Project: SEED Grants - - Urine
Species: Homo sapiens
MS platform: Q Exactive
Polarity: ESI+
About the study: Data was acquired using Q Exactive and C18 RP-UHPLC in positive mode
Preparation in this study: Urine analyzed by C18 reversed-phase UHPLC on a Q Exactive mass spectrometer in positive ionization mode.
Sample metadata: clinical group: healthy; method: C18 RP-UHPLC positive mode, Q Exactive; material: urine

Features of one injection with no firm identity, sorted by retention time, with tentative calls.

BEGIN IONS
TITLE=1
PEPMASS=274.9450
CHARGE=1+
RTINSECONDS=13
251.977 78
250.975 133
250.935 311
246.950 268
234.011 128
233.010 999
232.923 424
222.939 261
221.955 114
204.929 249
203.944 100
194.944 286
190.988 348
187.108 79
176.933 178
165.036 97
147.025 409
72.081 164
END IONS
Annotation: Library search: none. Formula: undetermined. Losses from the precursor: CO to 246.950. Fragments with one fitting formula: 72.081 C4H10N+.

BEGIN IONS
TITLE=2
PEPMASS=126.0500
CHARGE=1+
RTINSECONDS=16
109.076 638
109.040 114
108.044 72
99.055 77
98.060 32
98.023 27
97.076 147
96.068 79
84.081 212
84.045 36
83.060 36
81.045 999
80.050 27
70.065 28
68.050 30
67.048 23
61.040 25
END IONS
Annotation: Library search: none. Formula: undetermined.

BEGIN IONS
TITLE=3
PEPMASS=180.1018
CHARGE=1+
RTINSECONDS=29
180.101 999 precursor
163.087 24
162.091 39 C10H12NO+ (H2O lost)
162.076 16
152.016 17
136.076 23
135.104 27
135.091 37
135.055 35
134.096 91 C9H12N+ (CH2O2 lost)
134.060 21
124.043 25
123.092 15
110.027 19
106.037 29
105.033 664 C7H5O+ (C3H9NO lost)
95.049 23
69.034 24
END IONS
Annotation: C10H14NO2+; most likely C10H13NO2 as [M+H]+. No structure assigned. Confidence 0.81.
Chance of each structure: Benzoylacetone, CC(=O)CC(=O)c1ccccc1 as [M+NH4]+: 0.06; N-(3-hydroxypropyl)benzamide, O=C(NCCCO)c1ccccc1 as [M+H]+: 0.05; N-(2-hydroxypropyl)benzamide, CC(O)CN=C(O)c1ccccc1 as [M+H]+: 0.03; none of these: 0.86

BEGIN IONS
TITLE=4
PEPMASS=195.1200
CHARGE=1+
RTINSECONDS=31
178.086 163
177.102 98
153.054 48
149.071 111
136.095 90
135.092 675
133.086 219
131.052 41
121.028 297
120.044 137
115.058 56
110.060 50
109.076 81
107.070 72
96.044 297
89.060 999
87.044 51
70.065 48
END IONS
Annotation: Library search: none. Formula: undetermined.

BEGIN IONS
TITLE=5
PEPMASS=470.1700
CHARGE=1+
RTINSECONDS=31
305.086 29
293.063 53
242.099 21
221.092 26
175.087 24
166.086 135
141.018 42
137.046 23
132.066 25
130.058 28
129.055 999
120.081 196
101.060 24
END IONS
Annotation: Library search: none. Formula: undetermined. Fragments with one fitting formula: 129.055 C6H9O3+, 120.081 C8H10N+. Commonly read as 120.081 (phenylalanine immonium), though other structures fit.

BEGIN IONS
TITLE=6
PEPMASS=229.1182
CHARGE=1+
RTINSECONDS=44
185.128 150 C9H17N2O2+ (CO2 lost)
173.081 219 C8H13O4+ (C2H4N2 lost)
147.076 330 C5H11N2O3+ (C5H6O lost)
143.118 24
130.050 768 C5H8NO3+ (C5H9NO lost)
129.066 253 C5H9N2O2+
126.091 124 C7H12NO+
125.107 61 C7H13N2+
107.049 56 C7H7O+
102.091 75 C5H12NO+
101.071 56 C4H9N2O+
86.096 46 C5H12N+
85.065 71 C5H9O+
85.028 999 C4H5O2+
84.044 154 C4H6NO+
83.060 92 C4H7N2+
60.081 94 C3H10N+
57.070 72 C4H9+
END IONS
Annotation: C10H17N2O4+; most likely C10H16N2O4 as [M+H]+. No structure assigned. Class: Carboxylic acids and derivatives. Confidence 0.85.

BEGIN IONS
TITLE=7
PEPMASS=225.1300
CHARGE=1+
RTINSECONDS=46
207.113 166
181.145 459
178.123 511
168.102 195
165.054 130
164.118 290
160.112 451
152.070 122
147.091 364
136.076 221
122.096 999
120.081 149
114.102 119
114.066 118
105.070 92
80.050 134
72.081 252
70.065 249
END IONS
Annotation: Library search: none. Formula: undetermined. Fragments with one fitting formula: 164.118 C9H14N3+, 114.102 C5H12N3+, 105.070 C8H9+.

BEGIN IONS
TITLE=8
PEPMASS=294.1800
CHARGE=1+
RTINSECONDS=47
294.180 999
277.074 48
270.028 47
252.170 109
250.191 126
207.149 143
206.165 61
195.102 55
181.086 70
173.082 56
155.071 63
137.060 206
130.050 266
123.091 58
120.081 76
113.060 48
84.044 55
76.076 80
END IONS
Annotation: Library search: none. Ranked ion formulas (unconfirmed): C15H24N3O3+ (84% of fragment height). Losses from the precursor: C2H2O to 252.170, CO2 to 250.191. Fragments with one fitting formula: 155.071 C8H11O3+, 130.050 C5H8NO3+, 123.091 C7H11N2+, 120.081 C8H10N+, 113.060 C6H9O2+, 84.044 C4H6NO+, 76.076 C3H10NO+. Commonly read as 120.081 (phenylalanine immonium), 84.044 (glutamate or glutamine fragment), though other structures fit.

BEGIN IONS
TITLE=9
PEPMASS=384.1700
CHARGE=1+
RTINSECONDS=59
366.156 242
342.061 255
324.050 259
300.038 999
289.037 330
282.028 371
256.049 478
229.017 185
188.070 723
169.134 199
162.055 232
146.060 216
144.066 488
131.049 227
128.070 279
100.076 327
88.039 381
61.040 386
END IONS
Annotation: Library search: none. Formula: undetermined. Fragments with one fitting formula: 169.134 C9H17N2O+, 144.066 C6H10NO3+, 100.076 C5H10NO+, 88.039 C3H6NO2+.

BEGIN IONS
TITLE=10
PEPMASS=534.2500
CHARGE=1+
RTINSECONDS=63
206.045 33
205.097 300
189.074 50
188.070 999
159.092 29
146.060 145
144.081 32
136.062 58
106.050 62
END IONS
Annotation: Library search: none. Formula: undetermined. Fragments with one fitting formula: 136.062 C5H6N5+, 106.050 C3H8NO3+.

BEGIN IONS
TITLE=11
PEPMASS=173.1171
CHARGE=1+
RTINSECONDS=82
156.102 999
146.060 194
137.096 573 C9H13O+ (2 H2O lost)
126.091 209
119.085 493 C9H11+ (3 H2O lost)
116.071 133
114.055 112
112.076 124
109.101 308 C8H13+ (CH2O2 + H2O lost)
109.065 135 C7H9O+ (C2H8O2 lost)
100.039 567
95.085 693 C7H11+ (C2H6O3 lost)
93.070 180 C7H9+ (C2H8O3 lost)
72.081 258
71.049 115 C4H7O+
69.034 111 C4H5O+
67.055 116 C5H7+
57.070 166 C4H9+
END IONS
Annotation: C9H17O3+; most likely C9H16O3 as [M+H]+. No structure assigned. Confidence 0.73.

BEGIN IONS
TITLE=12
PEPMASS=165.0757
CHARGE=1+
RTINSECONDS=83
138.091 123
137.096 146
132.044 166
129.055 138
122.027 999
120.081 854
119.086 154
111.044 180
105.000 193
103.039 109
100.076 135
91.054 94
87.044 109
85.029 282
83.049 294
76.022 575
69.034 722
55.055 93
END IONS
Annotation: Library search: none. Formula: undetermined. Losses from the precursor: 2 H2O to 129.055, 3 H2O to 111.044. Fragments with one fitting formula: 103.039 C4H7O3+, 100.076 C5H10NO+, 87.044 C4H7O2+, 55.055 C4H7+.

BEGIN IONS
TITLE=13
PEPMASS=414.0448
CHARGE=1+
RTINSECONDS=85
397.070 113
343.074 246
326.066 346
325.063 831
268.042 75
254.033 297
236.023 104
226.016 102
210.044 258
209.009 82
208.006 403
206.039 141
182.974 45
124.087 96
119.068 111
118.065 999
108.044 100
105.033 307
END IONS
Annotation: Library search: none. Ranked ion formulas (unconfirmed): C11H16N3O12S+ (90% of fragment height). Fragments with one fitting formula: 124.087 C6H10N3+, 118.065 C8H8N+, 108.044 C6H6NO+.

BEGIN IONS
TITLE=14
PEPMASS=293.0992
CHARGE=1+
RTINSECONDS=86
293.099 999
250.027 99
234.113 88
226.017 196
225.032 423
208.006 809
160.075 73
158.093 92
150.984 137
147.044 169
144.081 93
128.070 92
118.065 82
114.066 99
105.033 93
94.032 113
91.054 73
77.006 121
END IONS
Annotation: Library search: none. Formula: undetermined. Fragments with one fitting formula: 144.081 C10H10N+, 128.070 C6H10NO2+, 118.065 C8H8N+, 114.066 C4H8N3O+, 91.054 C7H7+.

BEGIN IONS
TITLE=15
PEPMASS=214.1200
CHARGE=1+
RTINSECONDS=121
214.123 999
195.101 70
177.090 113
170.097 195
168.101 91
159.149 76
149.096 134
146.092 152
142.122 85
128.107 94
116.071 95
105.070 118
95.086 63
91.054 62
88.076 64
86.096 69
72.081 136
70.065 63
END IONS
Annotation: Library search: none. Formula: undetermined. Fragments with one fitting formula: 170.097 C12H12N+, 149.096 C10H13O+, 146.092 C5H12N3O2+, 142.122 C8H16NO+, 116.071 C5H10NO2+, 105.070 C8H9+, 95.086 C7H11+, 91.054 C7H7+, 88.076 C4H10NO+, 86.096 C5H12N+, 72.081 C4H10N+, 70.065 C4H8N+. Commonly read as 91.054 (benzyl or tropylium), 86.096 (leucine or isoleucine immonium), 70.065 (proline immonium), though other structures fit.

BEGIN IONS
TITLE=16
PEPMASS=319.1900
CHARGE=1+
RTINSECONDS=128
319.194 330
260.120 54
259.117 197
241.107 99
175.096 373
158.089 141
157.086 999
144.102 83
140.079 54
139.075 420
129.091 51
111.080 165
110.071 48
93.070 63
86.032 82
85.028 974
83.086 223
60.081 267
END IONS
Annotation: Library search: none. Formula: undetermined. Fragments with one fitting formula: 157.086 C8H13O3+, 144.102 C7H14NO2+, 129.091 C7H13O2+, 111.080 C7H11O+, 93.070 C7H9+, 85.028 C4H5O2+, 83.086 C6H11+, 60.081 C3H10N+. Commonly read as 85.028 (the acylcarnitine marker), though other structures fit.

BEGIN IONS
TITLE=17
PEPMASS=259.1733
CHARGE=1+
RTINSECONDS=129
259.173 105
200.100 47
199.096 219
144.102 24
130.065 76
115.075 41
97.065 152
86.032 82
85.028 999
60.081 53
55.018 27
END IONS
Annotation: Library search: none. Formula: undetermined. Fragments with one fitting formula: 97.065 C6H9O+, 85.028 C4H5O2+, 60.081 C3H10N+. Commonly read as 85.028 (the acylcarnitine marker), though other structures fit.

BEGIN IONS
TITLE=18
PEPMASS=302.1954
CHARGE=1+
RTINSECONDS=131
302.195 930 precursor
285.123 970
256.108 151
243.133 116
197.128 166
195.092 700
188.071 136
156.138 99 C9H18NO+
141.091 329 C8H13O2+
132.102 140 C6H14NO2+
130.065 999 C9H8N+
113.096 149 C7H13O+
99.080 626 C6H11O+
86.096 133 C5H12N+
85.065 195 C5H9O+
85.028 264 C4H5O2+
81.070 301 C6H9+
60.081 111 C3H10N+
END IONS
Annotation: Ion formula probably C15H28NO5+. Confidence 0.59.

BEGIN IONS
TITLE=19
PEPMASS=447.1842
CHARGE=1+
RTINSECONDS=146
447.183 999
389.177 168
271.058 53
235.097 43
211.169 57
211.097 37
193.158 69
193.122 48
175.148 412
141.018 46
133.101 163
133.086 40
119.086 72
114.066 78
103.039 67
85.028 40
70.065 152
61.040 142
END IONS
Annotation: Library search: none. Formula: undetermined. Fragments with one fitting formula: 133.101 C10H13+, 119.086 C9H11+, 114.066 C4H8N3O+, 103.039 C4H7O3+, 85.028 C4H5O2+, 70.065 C4H8N+. Commonly read as 70.065 (proline immonium), though other structures fit.

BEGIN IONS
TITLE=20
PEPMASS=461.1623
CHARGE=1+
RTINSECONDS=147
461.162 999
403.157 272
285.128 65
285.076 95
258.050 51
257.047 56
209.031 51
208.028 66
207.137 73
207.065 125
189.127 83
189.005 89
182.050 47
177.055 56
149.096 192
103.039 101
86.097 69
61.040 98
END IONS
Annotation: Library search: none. Formula: undetermined. Fragments with one fitting formula: 149.096 C10H13O+, 103.039 C4H7O3+, 86.097 C5H12N+. Commonly read as 86.097 (leucine or isoleucine immonium), though other structures fit.

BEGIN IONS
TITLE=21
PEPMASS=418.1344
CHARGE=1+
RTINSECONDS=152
241.141 68
225.112 389 C12H17O4+
225.077 368 C11H13O5+
208.069 57
207.138 73 C13H19O2+
207.098 96
207.065 999 C11H11O4+
189.128 83 C13H17O+
183.065 62 C9H11O4+
175.039 204 C10H7O3+
167.071 103 C9H11O3+
165.091 59 C10H13O2+
114.066 62
103.039 89 C4H7O3+
99.044 91 C5H7O2+
85.028 97 C4H5O2+
70.065 194
61.040 90
END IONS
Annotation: Ion formula probably C17H24NO11+. Confidence 0.61.
Chance of each structure for C17H20O11 [M+NH4]+: Sinapinic acid-O-glucuronide isomer, COc1cc(C=CC(=O)OC2OC(C(=O)O)C(O)C(O)C2O)cc(OC)c1O: 0.15; none of these: 0.85

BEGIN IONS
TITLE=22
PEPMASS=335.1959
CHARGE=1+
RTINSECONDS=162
335.196 116 precursor
222.096 64
221.092 237 C11H13N2O3+
203.081 73 C11H11N2O2+
193.063 64
191.126 61
190.123 999 C12H16NO+
175.087 226 C10H11N2O+
172.112 67 C12H14N+
142.123 60 C8H16NO+
133.041 311
130.065 55 C9H8N+
119.073 98
97.065 119 C6H9O+
86.096 196 C5H12N+
85.028 263 C4H5O2+
69.070 119 C5H9+
60.081 86 C3H10N+
END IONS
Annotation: C18H27N2O4+; most likely C18H26N2O4 as [M+H]+. No structure assigned. Confidence 0.78.

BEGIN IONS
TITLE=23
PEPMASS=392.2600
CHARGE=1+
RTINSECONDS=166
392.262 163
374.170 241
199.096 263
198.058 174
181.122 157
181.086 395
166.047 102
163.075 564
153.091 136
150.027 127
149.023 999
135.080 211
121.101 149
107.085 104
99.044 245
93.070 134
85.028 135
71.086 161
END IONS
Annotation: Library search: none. Formula: undetermined. Fragments with one fitting formula: 121.101 C9H13+, 107.085 C8H11+, 99.044 C5H7O2+, 93.070 C7H9+, 85.028 C4H5O2+, 71.086 C5H11+.

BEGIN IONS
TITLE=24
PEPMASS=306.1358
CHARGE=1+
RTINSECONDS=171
306.136 157 precursor
288.126 163 C13H22NO4S+ (H2O lost)
228.105 55 C11H18NO2S+ (C2H6O3 lost)
201.094 131 C10H17O2S+
185.117 81 C10H17O3+
167.107 63 C10H15O2+
146.053 48
146.027 139 C5H8NO2S+
145.068 76 C7H13OS+
145.050 71 C6H9O4+
125.096 80 C8H13O+
116.070 52 C5H10NO2+
103.039 45 C4H7O3+
95.085 61 C7H11+
86.032 316
85.028 999 C4H5O2+
69.070 47 C5H9+
60.081 133 C3H10N+
END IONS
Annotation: C13H24NO5S+; most likely C13H23NO5S as [M+H]+. No structure assigned. This scan alone may not settle the call. Confidence 0.71.

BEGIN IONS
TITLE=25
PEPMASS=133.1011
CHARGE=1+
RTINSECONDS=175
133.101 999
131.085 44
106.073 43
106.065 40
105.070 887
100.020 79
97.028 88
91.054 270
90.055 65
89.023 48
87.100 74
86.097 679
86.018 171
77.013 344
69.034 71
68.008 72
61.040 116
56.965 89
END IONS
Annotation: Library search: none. Formula: undetermined. Losses from the precursor: C2H4 to 105.070, C3H6 to 91.054. Fragments with one fitting formula: 105.070 C8H9+, 91.054 C7H7+. Commonly read as 91.054 (benzyl or tropylium), though other structures fit.
